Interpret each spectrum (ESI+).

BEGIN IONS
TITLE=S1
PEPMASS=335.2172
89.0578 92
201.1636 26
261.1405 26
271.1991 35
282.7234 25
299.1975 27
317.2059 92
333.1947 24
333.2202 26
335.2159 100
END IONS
Mass differences fit H2O to 317.2059, 2 H2O to 299.1975, CH2O2 + H2O to 271.1991. Formula candidates: C15H31N2O6+ (score 0.56, explains 50%). Top candidate: [M+H]+ of C15H30N2O6. Assuming C15H31N2O6+: fragments: 317.2059 C15H29N2O5+, 299.1975 C15H27N2O4+, 271.1991 C14H27N2O3+, 89.0578 C4H9O2+. tR 5.1 min.

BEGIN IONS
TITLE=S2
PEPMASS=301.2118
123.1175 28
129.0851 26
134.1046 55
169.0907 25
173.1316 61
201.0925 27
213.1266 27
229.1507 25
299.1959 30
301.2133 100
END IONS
Formula candidates: C15H29N2O4+ (score 0.65, explains 57%). Top candidate: [M+H]+ of C15H28N2O4. Assuming C15H29N2O4+: main product ions: 173.1316 C13H17+, 123.1175 C9H15+. tR 5.2 min.

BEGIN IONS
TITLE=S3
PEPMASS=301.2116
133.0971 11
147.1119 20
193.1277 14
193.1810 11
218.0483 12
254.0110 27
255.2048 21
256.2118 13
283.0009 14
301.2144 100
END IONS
Mass differences fit CH2O2 to 255.2048. tR 5.2 min.

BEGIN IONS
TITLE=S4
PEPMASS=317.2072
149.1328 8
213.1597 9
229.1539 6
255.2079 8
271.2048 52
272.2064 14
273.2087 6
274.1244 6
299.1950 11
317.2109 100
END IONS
Tentative composition C20H29O3+. A better scan would help confirm this. tR 4.9 min.

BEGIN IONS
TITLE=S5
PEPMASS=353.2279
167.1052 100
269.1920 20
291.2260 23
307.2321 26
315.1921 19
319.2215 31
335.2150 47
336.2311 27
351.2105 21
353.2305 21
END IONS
Tentative composition C20H33O5+. A better scan would help confirm this. Some main peaks are unassigned, so the spectrum may be mixed. tR 5.2 min.

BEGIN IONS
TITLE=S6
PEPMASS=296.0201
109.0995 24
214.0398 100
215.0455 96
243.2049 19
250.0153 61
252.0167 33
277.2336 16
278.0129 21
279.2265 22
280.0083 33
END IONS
Mass differences fit CH2O2 to 250.0153. tR 5.3 min.

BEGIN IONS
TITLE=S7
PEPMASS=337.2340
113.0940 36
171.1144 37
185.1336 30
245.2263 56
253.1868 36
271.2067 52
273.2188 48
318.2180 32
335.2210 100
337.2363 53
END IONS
Tentative composition C20H33O4+. A better scan would help confirm this. tR 4.9 min.

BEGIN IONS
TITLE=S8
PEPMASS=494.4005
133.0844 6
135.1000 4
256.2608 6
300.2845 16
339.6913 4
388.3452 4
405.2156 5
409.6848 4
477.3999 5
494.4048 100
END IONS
Tentative composition C26H56NO7+. A better scan would help confirm this. tR 4.9 min.

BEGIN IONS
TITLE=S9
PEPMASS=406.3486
95.0820 1
209.1183 1
212.2345 30 C14H30N+ (loss of C8H18O5)
213.2394 3
239.1598 1
270.1830 1
326.2405 1
369.2585 1
404.2825 2
406.3497 100 precursor
END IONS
Likely formula C22H47NO5 ([M+H]+, ion C22H48NO5+). A better scan would help confirm this. tR 4.9 min.
Chance of each structure for C22H47NO5 [M+H]+: CCCCCCCCCCCCNCCOCCOCCOCCOCCO (in silico) 17% | none of these 83%

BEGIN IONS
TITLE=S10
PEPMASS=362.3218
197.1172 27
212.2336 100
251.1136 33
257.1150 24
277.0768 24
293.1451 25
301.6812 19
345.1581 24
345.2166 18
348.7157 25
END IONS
Tentative composition C20H44NO4+. A better scan would help confirm this. tR 4.9 min.

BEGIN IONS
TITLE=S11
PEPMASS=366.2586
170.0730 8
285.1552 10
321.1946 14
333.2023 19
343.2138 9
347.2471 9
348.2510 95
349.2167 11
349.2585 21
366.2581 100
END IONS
Mass differences fit H2O to 348.2510. Formula candidates: C16H36N3O6+ (score 0.15, explains 46%). tR 5.0 min.

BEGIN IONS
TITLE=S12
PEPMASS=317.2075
131.0826 3
211.1442 3
215.1410 10 C15H19O+ (loss of C5H10O2)
243.2103 4 C18H27+ (loss of C2H2O3)
253.1918 4 C19H25+ (loss of CH2O2 + H2O)
271.2044 26 C19H27O+ (loss of CH2O2)
272.2089 2
299.2003 6 C20H27O2+ (loss of H2O)
300.1975 3
317.2087 100 precursor
END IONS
Likely formula C20H28O3 ([M+H]+, ion C20H29O3+). A better scan would help confirm this. tR 5.1 min.
Chance of each structure for C20H28O3 [M+H]+: 7-oxo-13-epi-pimara-8,15-dien-18-oic acid, C=CC1(C)CCC2=C(C1)C(=O)CC1C(C)(C(=O)O)CCCC21C 29% | Gibberellin A12 aldehyde, C=C1CC23CC1CCC2C1(C)CCCC(C)(C(=O)O)C1C3C=O 20% | none of these 51%

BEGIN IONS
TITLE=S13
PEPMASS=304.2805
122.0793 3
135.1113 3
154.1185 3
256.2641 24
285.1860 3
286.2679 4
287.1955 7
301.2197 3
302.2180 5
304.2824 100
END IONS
Mass differences fit H2O to 286.2679. By mass alone: 122.0793 C4H12NO3+. tR 5.2 min.

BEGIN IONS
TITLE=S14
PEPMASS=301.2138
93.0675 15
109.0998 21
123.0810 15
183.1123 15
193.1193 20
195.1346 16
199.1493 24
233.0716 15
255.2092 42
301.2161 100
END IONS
Tentative composition C20H29O2+. A better scan would help confirm this. tR 5.2 min.

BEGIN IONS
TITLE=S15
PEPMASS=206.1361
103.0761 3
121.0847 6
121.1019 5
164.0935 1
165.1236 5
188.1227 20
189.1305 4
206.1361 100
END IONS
Tentative composition C9H20NO4+. A better scan would help confirm this. tR 4.9 min.

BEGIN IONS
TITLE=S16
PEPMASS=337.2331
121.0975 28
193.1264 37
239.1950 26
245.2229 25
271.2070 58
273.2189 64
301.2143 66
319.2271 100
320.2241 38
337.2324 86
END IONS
Mass differences fit 2 H2O to 301.2143, CH2O2 + H2O to 273.2189. tR 5.2 min.

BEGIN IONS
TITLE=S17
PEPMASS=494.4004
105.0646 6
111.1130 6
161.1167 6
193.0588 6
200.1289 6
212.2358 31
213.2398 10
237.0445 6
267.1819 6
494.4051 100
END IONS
Tentative composition C26H56NO7+. A better scan would help confirm this. tR 5.0 min.

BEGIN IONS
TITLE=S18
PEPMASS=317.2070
173.1306 8 C13H17+ (loss of C7H12O3)
215.1424 12 C15H19O+ (loss of C5H10O2)
227.1411 7 C16H19O+ (loss of C4H10O2)
229.1925 17 C17H25+ (loss of C3H4O3)
253.1905 8
271.2023 25 C19H27O+ (loss of CH2O2)
272.2093 7
273.2207 10 C19H29O+ (loss of CO2)
299.2033 17 C20H27O2+ (loss of H2O)
317.2105 100 precursor
END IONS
Likely formula C20H28O3 ([M+H]+, ion C20H29O3+). A better scan would help confirm this. tR 5.1 min.
Chance of each structure for C20H28O3 [M+H]+: 7-oxo-13-epi-pimara-8,15-dien-18-oic acid, C=CC1(C)CCC2=C(C1)C(=O)CC1C(C)(C(=O)O)CCCC21C 26% | Gibberellin A12 aldehyde, C=C1CC23CC1CCC2C1(C)CCCC(C)(C(=O)O)C1C3C=O 18% | none of these 56%

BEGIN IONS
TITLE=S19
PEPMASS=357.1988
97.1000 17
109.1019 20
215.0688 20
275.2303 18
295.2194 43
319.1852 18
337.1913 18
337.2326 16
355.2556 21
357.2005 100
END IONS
Tentative composition C20H30NaO4+. This ion alone may not settle the call. tR 4.9 min.

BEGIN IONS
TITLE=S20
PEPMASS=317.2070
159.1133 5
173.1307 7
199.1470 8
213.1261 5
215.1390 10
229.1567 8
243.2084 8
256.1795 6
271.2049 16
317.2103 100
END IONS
The ion is C20H29O3+. A better scan would help confirm this. tR 5.2 min.

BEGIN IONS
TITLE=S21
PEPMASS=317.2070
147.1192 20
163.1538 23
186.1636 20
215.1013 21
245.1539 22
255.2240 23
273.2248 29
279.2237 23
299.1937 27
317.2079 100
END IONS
Tentative composition C20H29O3+. A better scan would help confirm this. Some main peaks are unassigned, so the spectrum may be mixed. tR 5.2 min.

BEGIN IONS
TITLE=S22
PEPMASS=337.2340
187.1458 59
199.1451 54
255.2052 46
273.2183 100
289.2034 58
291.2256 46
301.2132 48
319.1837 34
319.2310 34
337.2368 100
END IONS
The ion is C20H33O4+. A better scan would help confirm this. Some main peaks are unassigned, so the spectrum may be mixed. tR 5.1 min.

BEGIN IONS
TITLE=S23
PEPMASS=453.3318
173.1300 14
187.1448 17
201.1581 18
217.2006 13
219.1733 28 C15H23O+
235.1671 13 C15H23O2+
241.1905 11
247.1703 18 C16H23O2+
407.3302 63 C29H43O+ (loss of CH2O2)
453.3344 100 precursor
END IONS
The ion is C30H45O3+. A better scan would help confirm this. tR 5.0 min.

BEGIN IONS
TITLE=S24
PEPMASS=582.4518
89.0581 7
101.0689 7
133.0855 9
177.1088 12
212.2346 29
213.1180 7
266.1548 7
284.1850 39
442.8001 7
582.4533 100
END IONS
Tentative composition C30H64NO9+. This spectrum alone may not be enough to confirm it. tR 5.2 min.

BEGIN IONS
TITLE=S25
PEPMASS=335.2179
107.0858 13 C8H11+
197.1398 12
215.1390 18
216.1561 13
243.2087 16 C18H27+ (loss of C2H4O4)
271.1996 44
272.2076 26
279.2284 12 C18H31O2+ (loss of C2O2)
317.2077 100 C20H29O3+ (loss of H2O)
318.2143 27
END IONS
Likely formula C20H30O4 ([M+H]+, ion C20H31O4+). A better scan would help confirm this. tR 4.9 min.

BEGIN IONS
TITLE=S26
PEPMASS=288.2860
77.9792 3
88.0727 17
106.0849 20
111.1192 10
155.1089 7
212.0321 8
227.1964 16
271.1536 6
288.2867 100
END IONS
Tentative composition C17H38NO2+. A better scan would help confirm this. tR 4.9 min.

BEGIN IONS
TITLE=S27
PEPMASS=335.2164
165.0915 16 C10H13O2+ (loss of C5H18N2O4)
271.2016 32 C14H27N2O3+ (loss of CH2O2 + H2O)
273.2172 37 C14H29N2O3+ (loss of CH2O3)
289.1320 19
289.2093 23 C14H29N2O4+ (loss of CH2O2)
317.2080 100 C15H29N2O5+ (loss of H2O)
318.2098 29
319.2259 16
333.2078 22
335.2184 93 precursor
END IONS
Tentative composition C15H31N2O6+. This ion alone may not settle the call. tR 5.2 min.

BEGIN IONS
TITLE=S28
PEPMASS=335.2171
89.0566 8
201.1640 16 C15H21+ (loss of C5H10O4)
247.1673 10 C16H23O2+ (loss of C4H8O2)
271.2064 40 C19H27O+ (loss of CH2O2 + H2O)
272.2059 7
299.1958 9
301.2183 7
317.2079 100 C20H29O3+ (loss of H2O)
318.2146 16
335.2188 50 precursor
END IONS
Likely formula C20H30O4 ([M+H]+, ion C20H31O4+). A better scan would help confirm this. tR 5.1 min.

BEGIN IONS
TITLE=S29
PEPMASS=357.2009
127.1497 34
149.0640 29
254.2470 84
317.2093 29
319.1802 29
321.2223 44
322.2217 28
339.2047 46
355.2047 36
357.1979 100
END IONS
Mass differences fit HCl to 321.2223. By mass alone: 127.1497 C9H19+. tR 5.0 min.

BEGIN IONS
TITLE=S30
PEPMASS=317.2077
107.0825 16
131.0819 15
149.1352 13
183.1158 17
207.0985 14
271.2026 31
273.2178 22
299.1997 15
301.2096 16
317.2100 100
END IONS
The ion is C20H29O3+. A better scan would help confirm this. tR 4.9 min.

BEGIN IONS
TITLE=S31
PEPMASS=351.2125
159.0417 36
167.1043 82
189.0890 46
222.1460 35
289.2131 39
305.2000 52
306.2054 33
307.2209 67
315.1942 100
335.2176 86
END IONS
The ion is C20H31O5+. A better scan would help confirm this. Some main peaks are unassigned, so the spectrum may be mixed. tR 5.0 min.

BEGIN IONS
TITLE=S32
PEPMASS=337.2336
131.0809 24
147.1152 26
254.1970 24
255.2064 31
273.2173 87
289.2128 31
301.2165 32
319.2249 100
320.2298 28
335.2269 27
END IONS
Tentative composition C20H33O4+. tR 5.2 min.

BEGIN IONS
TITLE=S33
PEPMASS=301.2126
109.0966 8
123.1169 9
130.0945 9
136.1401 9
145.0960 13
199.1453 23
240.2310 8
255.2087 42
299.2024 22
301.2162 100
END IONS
The ion is C20H29O2+. A better scan would help confirm this. tR 5.0 min.

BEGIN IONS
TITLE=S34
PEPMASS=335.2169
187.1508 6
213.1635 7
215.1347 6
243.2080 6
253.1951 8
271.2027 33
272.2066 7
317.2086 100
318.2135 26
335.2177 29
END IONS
Mass differences fit H2O to 317.2086, CH2O2 + H2O to 271.2027. tR 5.0 min.

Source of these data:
Species: Homo sapiens
Instrument: maXis
Preparation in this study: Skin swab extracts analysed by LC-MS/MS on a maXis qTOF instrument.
Material: skin swab extract
Study: skin swabs
